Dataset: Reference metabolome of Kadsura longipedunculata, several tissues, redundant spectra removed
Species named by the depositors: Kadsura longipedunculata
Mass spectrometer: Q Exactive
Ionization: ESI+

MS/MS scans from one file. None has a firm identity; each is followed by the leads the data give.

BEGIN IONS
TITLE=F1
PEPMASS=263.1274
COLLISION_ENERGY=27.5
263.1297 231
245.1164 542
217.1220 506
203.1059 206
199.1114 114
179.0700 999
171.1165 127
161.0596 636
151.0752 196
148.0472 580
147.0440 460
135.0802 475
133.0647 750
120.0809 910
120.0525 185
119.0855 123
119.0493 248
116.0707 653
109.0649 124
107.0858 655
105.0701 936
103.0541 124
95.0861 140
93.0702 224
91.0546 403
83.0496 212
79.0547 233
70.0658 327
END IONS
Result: Losses from the precursor: H2O to 245.1164, CH2O2 to 217.1220, C2H4O2 to 203.1059, CH2O2 + H2O to 199.1114. Small ions: 171.1165 C13H15+, 135.0802 C9H11O+, 120.0809 C8H10N+, 119.0855 C9H11+, 116.0707 C5H10NO2+, 109.0649 C7H9O+, 107.0858 C8H11+, 105.0701 C8H9+, 103.0541 C8H7+, 95.0861 C7H11+, 93.0702 C7H9+, 91.0546 C7H7+, 83.0496 C5H7O+, 79.0547 C6H7+. Often a marker: 120.0809 (phenylalanine immonium), 91.0546 (benzyl or tropylium); isomers are possible. Formula: undetermined. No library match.

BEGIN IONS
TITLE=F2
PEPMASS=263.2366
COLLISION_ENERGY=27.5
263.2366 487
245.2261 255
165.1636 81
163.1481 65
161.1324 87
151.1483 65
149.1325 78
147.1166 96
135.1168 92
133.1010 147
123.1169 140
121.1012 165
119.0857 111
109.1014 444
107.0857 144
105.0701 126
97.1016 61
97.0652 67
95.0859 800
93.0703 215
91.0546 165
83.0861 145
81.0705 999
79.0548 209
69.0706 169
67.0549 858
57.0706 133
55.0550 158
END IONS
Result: Composition C18H31O+; not identified further. Class: Fatty Acyls.
Annotated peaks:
  263.2366: C18H31O+ (precursor)
  245.2261: C18H29+ (H2O lost)
  165.1636: C12H21+ (C6H10O lost)
  163.1481: C12H19+
  161.1324: C12H17+
  151.1483: C11H19+
  149.1325: C11H17+
  147.1166: C11H15+
  135.1168: C10H15+
  133.1010: C10H13+
  123.1169: C9H15+
  121.1012: C9H13+
  119.0857: C9H11+
  109.1014: C8H13+
  107.0857: C8H11+
  105.0701: C8H9+
  97.1016: C7H13+
  97.0652: C6H9O+
  95.0859: C7H11+
  93.0703: C7H9+
  91.0546: C7H7+
  83.0861: C6H11+
  81.0705: C6H9+
  79.0548: C6H7+
  69.0706: C5H9+
  67.0549: C5H7+
  57.0706: C4H9+
  55.0550: C4H7+

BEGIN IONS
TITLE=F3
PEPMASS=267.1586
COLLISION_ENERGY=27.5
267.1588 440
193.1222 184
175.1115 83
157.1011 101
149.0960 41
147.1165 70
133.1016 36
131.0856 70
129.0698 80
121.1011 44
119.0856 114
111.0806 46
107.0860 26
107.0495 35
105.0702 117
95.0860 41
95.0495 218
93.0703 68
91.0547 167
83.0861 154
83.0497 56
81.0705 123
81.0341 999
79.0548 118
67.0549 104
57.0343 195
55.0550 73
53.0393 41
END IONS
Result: Likely formula C15H22O4 ([M+H]+, ion C15H23O4+).
Annotated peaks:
  267.1588: C15H23O4+ (precursor)
  193.1222: C12H17O2+ (C3H6O2 lost)
  175.1115: C12H15O+ (C3H8O3 lost)
  157.1011: C12H13+
  149.0960: C10H13O+
  147.1165: C11H15+
  131.0856: C10H11+
  129.0698: C10H9+
  121.1011: C9H13+
  119.0856: C9H11+
  111.0806: C7H11O+
  105.0702: C8H9+
  95.0860: C7H11+
  95.0495: C6H7O+
  93.0703: C7H9+
  91.0547: C7H7+
  83.0861: C6H11+
  83.0497: C5H7O+
  81.0705: C6H9+
  81.0341: C5H5O+
  79.0548: C6H7+
  67.0549: C5H7+
  57.0343: C3H5O+
  55.0550: C4H7+
  53.0393: C4H5+
Possible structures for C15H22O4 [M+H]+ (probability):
  O=C(CCCCCCCc1ccco1)OCC1CO1 (in silico), p=14%
  none of these, p=86%

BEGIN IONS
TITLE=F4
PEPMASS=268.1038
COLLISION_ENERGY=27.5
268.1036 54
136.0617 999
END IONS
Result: Likely Adenosine, Nc1ncnc2c1ncn2C1OC(CO)C(O)C1O (C10H13N5O4, [M+H]+).
Annotated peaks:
  268.1036: C10H14N5O4+ (precursor)
  136.0617: C5H6N5+ protonated adenine
Possible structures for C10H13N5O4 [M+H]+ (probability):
  Adenosine, Nc1ncnc2c1ncn2C1OC(CO)C(O)C1O, p=84%
  none of these, p=16%

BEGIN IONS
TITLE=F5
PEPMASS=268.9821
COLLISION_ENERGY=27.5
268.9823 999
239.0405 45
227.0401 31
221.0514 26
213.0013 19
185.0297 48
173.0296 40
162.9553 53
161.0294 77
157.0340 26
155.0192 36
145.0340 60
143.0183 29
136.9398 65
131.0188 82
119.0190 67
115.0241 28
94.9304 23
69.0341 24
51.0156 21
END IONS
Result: Losses from the precursor: C5H8O4 to 136.9398. Formula: undetermined. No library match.

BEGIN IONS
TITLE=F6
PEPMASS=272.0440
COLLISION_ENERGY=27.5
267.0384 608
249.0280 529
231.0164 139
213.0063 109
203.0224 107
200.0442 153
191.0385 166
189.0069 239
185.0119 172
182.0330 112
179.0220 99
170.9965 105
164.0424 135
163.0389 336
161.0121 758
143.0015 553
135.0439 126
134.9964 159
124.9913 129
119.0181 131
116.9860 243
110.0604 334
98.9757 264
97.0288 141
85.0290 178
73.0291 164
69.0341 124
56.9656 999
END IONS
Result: Losses from the precursor: C5H7NO3 to 143.0015. Small ions: 110.0604 C6H8NO+, 97.0288 C5H5O2+, 85.0290 C4H5O2+. Formula: undetermined. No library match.

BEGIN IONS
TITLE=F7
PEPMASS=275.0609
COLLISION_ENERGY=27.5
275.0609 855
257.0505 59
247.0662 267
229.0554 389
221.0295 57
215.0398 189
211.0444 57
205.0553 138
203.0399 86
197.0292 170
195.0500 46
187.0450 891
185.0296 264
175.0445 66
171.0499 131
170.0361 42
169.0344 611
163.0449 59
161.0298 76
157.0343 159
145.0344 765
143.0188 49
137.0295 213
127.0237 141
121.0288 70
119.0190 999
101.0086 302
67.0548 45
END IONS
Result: Losses from the precursor: CO to 247.0662, CH2O2 to 229.0554, C2H4O2 to 215.0398. Formula: undetermined. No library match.

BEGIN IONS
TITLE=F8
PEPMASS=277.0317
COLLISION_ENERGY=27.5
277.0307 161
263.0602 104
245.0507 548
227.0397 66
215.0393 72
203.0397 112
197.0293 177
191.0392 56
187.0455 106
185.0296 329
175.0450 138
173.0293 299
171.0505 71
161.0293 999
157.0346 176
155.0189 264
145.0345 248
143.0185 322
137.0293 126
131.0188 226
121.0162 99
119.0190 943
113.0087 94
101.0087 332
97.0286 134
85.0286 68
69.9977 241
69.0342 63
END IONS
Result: Small ions: 97.0286 C5H5O2+, 85.0286 C4H5O2+. Formula: undetermined. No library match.
